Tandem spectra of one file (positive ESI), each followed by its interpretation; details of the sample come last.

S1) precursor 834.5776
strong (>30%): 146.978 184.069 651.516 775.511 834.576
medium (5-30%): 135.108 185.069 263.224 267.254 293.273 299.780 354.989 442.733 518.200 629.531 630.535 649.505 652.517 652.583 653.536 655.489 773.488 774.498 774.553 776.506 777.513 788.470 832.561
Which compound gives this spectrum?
Mass differences fit C3H9N to 775.511, C2H4O2 to 774.553. RT = 10.7 min

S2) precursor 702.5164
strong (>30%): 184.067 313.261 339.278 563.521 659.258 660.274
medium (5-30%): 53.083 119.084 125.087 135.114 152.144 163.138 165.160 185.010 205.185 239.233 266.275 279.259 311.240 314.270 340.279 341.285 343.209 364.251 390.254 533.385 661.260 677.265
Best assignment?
Small ions: 152.144 C10H18N+. RT = 9.9 min

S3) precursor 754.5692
strong (>30%): 184.072 [C5H15NO4P+] 361.274 [C23H37O3+] 363.287 [C23H39O3+]
medium (5-30%): 95.112 107.083 109.103 123.117 [C9H15+] 125.094 135.119 146.982 161.101 163.150 177.163 [C13H21+] 185.005 188.153 294.318 [C20H40N+] 362.278 363.967 364.290 365.299 369.250 392.297 393.291 416.305 473.180 504.345 [C26H51NO6P+] 613.552 [C41H73O3+] 711.500
What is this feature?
Best ion formula, uncertain: C43H81NO7P+. RT = 8.8 min

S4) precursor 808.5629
strong (>30%): 146.978 184.069 625.501 749.489 [C39H74O11P+ (loss of C3H9N)] 808.562 [C42H83NO11P+ precursor]
medium (5-30%): 603.519 [C35H71O7+] 604.522 626.502 627.509 [C37H72O5P+] 750.492 [C38H73NO11P+ (loss of C4H10)] 751.491
weak (<5%): 467.240 [C21H40O9P+]
What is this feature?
Best ion formula, uncertain: C42H83NO11P+. This spectrum alone may not be enough to confirm it. RT = 8.6 min.
Chance of each structure for C42H82NO11P [M+H]+: CCCCCCCCCCCCCCCC(=O)OCC(COP(=O)([O-])OCC[N+](C)(C)C)OC(=O)CCCCCCCC1OOC(CCCCCCCC)O1: 21% | not listed: 79%

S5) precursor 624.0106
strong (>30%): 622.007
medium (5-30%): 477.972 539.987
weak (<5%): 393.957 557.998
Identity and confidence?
Likely inorganic or metal-containing ion. RT = 9.9 min

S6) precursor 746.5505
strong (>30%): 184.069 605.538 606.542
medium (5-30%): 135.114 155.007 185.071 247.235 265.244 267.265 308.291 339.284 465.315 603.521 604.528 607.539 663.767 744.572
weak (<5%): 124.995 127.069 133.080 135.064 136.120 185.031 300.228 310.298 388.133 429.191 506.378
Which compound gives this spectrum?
Best ion formula, uncertain: C44H77NO6P+. A better scan would help confirm this. RT = 9.4 min

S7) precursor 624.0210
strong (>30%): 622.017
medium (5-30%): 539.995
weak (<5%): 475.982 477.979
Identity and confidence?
Likely inorganic or metal-containing ion. RT = 10.5 min

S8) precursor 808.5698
strong (>30%): 146.980 184.071 625.506 749.498 [C39H74O11P+ (loss of C3H9N)] 808.570 [C42H83NO11P+ precursor]
medium (5-30%): 185.073 467.246 504.345 [C26H51NO6P+] 603.527 604.530 626.510 627.515 750.501 751.502 806.545
weak (<5%): 164.990
What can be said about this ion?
Best ion formula, uncertain: C42H83NO11P+. This spectrum alone may not be enough to confirm it. RT = 8.6 min.
Chance of each structure for C42H82NO11P [M+H]+: CCCCCCCCCCCCCCCC(=O)OCC(COP(=O)([O-])OCC[N+](C)(C)C)OC(=O)CCCCCCCC1OOC(CCCCCCCC)O1: 15% | not listed: 85%

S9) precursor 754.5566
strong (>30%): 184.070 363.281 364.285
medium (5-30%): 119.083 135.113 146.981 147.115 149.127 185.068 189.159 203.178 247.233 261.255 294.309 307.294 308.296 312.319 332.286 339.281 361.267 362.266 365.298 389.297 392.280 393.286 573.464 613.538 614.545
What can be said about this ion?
Mass differences fit C2H8NO4P to 613.538. Small ions: 149.127 C6H17N2O2+. RT = 10.0 min

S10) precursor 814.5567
strong (>30%): 184.074
medium (5-30%): 185.075 502.327 [C26H49NO6P+] 504.342 [C26H51NO6P+] 505.352 [C30H49O6+] 506.356 [C26H53NO6P+] 627.524 629.546 630.552 811.615 814.557 [C44H81NO10P+ precursor]
weak (<5%): 344.079 369.177 603.543 628.522
What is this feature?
Tentatively the lipid PC 36:4;O2 (C44H80NO10P, [M+H]+). RT = 8.8 min

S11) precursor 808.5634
strong (>30%): 146.978 184.068 625.501 749.490 [C39H74O11P+ (loss of C3H9N)] 808.562 [C42H83NO11P+ precursor]
medium (5-30%): 603.520 604.522 626.503 627.507 750.493
weak (<5%): 465.225 [C21H38O9P+] 751.497
Best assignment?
Best ion formula, uncertain: C42H83NO11P+. A better scan would help confirm this. RT = 10.2 min.
Chance of each structure for C42H82NO11P [M+H]+: CCCCCCCCCCCCCCCC(=O)OCC(COP(=O)([O-])OCC[N+](C)(C)C)OC(=O)CCCCCCCC1OOC(CCCCCCCC)O1: 28% | not listed: 72%

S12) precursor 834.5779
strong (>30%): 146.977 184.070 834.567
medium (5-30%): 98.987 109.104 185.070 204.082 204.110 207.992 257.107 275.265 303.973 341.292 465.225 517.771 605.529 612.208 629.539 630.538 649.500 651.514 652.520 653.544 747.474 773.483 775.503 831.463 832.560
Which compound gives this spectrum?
Best ion formula, uncertain: C44H85NO11P+. A better scan would help confirm this. RT = 10.2 min

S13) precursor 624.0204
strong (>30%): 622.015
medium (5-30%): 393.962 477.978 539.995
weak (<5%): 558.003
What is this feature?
Likely inorganic or metal-containing ion. RT = 10.8 min

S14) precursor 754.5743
strong (>30%): 184.073 [C5H15NO4P+] 361.273 [C23H37O3+] 363.288 [C23H39O3+]
medium (5-30%): 123.081 [C8H11O+] 135.119 149.129 163.151 170.100 171.121 197.121 198.052 [C5H13NO5P+] 219.188 247.239 265.267 293.049 294.313 [C20H40N+] 307.298 [C21H39O+] 339.289 [C21H39O3+] 362.272 364.289 365.300 391.316 392.292 397.090 472.345 611.528 613.549 698.417
Annotation?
Best ion formula, uncertain: C43H81NO7P+. RT = 8.9 min

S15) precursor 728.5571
strong (>30%): 337.273 [C21H37O3+] 339.288 [C21H39O3+]
medium (5-30%): 95.085 [C7H11+] 109.100 [C8H13+] 121.102 [C9H13+] 125.001 [C2H6O4P+] 135.116 [C10H15+] 149.131 [C11H17+] 184.071 205.190 245.230 247.246 265.252 [C18H33O+] 292.293 294.316 [C20H40N+] 306.281 [C20H36NO+] 307.298 [C21H39O+] 308.289 338.275 340.292 341.298 390.276 391.286 [C24H39O4+] 392.286 502.319 504.347 [C26H51NO6P+] 587.538 [C39H71O3+] 589.562 [C39H73O3+]
Identity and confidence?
The ion is C41H79NO7P+. Likely class: Glycerophospholipids. A better scan would help confirm this. RT = 9.2 min

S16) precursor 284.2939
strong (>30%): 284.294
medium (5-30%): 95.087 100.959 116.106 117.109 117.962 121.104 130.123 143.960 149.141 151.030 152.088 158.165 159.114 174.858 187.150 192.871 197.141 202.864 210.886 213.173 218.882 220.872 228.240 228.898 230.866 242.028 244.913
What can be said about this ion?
Best ion formula, uncertain: C18H38NO+. RT = 8.9 min

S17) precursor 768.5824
strong (>30%): 146.982 164.008 184.074 631.567 [C41H75O4+] 707.500 709.514 [C41H74O7P+ (loss of C3H9N)] 768.575
medium (5-30%): 93.069 [C7H9+] 111.117 [C8H15+] 120.967 [C2H2O4P+] 135.116 [C10H15+] 149.134 [C11H17+] 181.198 265.253 [C18H33O+] 279.266 [C19H35O+] 341.304 [C21H41O3+] 561.534 563.540 [C37H71O3+] 564.547 [C40H70N+] 605.551 [C39H73O4+] 627.528 629.552 [C41H73O4+] 708.502 708.559 710.519 711.520 725.505 766.576
Identity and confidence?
Best ion formula, uncertain: C44H83NO7P+. A better scan would help confirm this. RT = 10.9 min

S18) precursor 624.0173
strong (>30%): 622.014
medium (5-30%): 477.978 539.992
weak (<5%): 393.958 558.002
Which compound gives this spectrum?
Likely inorganic or metal-containing ion. RT = 10.8 min

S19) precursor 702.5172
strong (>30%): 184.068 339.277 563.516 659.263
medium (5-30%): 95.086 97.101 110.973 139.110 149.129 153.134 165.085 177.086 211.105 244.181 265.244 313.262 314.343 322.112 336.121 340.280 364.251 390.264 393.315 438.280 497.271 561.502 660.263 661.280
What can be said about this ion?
Mass differences fit C2H8NO4P to 561.502. Small ions: 97.101 C7H13+, 95.086 C7H11+. RT = 9.9 min

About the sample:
Organism or sample type: Homo sapiens
Instrument: maXis
Material: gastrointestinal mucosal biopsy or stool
Method: organic extract, maXis
Data set: Human dataset
